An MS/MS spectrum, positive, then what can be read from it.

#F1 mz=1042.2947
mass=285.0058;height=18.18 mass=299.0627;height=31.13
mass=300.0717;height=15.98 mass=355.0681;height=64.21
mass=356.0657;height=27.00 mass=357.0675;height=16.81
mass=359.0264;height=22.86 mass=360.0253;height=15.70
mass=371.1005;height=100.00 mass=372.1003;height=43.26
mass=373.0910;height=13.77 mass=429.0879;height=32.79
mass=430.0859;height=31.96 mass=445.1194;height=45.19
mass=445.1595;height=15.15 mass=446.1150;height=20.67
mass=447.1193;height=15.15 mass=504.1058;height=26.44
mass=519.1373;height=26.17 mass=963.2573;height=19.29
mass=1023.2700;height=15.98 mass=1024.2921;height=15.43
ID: Reads as siloxane background ion. This scan alone may not settle the call. Confidence 0.93. Retention time: 6.8 min.

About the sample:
Source: Homo sapiens
Mass spectrometer: maXis
Clinical group: healthy
Material: skin
Dataset: DrugMetabolism
